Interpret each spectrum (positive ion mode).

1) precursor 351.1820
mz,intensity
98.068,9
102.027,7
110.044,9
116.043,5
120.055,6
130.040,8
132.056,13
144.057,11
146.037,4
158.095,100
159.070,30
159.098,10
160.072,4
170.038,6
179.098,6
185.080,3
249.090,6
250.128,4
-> Small ions: 130.040 C7H4N3+, 120.055 C6H6N3+. Retention 3.0 min.

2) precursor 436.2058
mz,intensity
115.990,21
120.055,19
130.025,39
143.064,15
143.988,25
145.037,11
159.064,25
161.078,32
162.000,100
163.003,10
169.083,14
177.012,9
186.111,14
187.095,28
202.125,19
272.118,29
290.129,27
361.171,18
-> Small ions: 120.055 C6H6N3+. Retention 3.1 min.

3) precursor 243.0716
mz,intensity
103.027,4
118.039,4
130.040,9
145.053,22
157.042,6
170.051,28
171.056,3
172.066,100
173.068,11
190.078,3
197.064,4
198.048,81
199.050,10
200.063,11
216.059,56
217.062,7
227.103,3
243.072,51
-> Mass differences fit HCN to 216.059. Retention 3.1 min.

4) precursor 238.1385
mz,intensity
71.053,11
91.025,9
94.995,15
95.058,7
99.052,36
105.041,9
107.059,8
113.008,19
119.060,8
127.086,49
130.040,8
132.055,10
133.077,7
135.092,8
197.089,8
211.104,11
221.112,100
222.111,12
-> Mass differences fit NH3 to 221.112. Small ions: 135.092 C8H11N2+, 119.060 C7H7N2+. Retention 3.1 min.

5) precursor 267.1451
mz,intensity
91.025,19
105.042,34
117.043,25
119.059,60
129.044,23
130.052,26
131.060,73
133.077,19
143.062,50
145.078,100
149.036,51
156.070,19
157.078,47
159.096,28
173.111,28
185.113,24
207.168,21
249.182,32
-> Small ions: 131.060 C8H7N2+. Retention 3.1 min.

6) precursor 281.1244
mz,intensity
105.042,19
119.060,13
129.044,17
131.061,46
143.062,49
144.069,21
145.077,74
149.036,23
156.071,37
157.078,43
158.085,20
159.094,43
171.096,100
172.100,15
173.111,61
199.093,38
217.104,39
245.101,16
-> Small ions: 131.061 C8H7N2+, 129.044 C8H5N2+, 119.060 C7H7N2+. Retention 3.2 min.

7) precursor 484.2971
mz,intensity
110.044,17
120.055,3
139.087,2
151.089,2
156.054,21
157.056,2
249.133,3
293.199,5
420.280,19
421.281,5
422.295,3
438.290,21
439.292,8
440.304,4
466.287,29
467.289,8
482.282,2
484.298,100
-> Mass differences fit H2O to 466.287, CH2O2 to 438.290, CH2O2 + H2O to 420.280. Small ions: 139.087 C7H11N2O+. Retention 3.2 min.

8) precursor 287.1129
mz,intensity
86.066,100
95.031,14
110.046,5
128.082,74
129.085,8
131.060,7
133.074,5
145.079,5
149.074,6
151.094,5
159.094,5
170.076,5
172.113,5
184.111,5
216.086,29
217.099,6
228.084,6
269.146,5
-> Best ion formula, uncertain: C12H16N4NaO3+. This ion alone may not settle the call. Some main peaks are unassigned, so the spectrum may be mixed. Retention 3.3 min.

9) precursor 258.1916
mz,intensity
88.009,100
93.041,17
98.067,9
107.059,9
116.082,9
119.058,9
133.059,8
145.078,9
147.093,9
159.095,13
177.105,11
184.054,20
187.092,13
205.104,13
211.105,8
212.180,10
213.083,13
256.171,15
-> Small ions: 116.082 C4H10N3O+, 107.059 C6H7N2+. Retention 3.3 min.

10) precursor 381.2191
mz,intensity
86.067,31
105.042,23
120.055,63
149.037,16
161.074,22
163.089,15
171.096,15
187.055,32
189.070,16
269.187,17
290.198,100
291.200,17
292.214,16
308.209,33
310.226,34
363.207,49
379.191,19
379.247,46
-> Mass differences fit H2O to 363.207. Small ions: 120.055 C6H6N3+. Retention 3.4 min.

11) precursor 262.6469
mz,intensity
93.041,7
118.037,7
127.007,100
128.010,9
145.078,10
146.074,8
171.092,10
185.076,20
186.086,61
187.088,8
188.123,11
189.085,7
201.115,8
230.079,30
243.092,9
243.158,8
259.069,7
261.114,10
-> No annotation. Retention 3.4 min.

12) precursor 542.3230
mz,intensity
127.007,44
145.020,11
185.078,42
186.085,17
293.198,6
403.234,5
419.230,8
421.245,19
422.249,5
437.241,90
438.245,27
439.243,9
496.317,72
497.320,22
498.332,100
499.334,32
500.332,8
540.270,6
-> Mass differences fit CO2 to 498.332, CH2O2 to 496.317. Retention 3.4 min.

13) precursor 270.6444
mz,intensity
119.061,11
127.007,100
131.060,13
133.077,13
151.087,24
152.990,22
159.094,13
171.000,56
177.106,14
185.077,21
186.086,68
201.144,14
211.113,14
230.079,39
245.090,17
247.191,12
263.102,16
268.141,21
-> No confident match or formula. Retention 3.4 min.

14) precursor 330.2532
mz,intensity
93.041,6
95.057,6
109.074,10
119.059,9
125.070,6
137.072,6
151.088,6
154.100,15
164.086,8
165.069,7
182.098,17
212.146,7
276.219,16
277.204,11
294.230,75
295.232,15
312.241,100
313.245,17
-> Mass differences fit H2O to 312.241, 2 H2O to 294.230. Retention 3.5 min.

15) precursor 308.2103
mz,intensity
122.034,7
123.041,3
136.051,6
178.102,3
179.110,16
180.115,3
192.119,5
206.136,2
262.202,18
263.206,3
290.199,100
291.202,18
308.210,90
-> Mass differences fit H2O to 290.199. Tentative formulas, best first: C13H31N3O3P+, score 0.13. Retention 3.5 min.

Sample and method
Species: Clitocybe odora
Acquired on: impact HD
Study design: Wild mushroom fruiting bodies collected at a regional mushroom festival were profiled by untargeted LC-MS/MS to catalogue their metabolites. Samples are many different species with no treatment groups; blanks and QC runs are included.
Extract: methanol
Material: mushroom fruiting body tissue
Setting: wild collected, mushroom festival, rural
Study: Mount Pisgah Mushrooms 2019 Samples
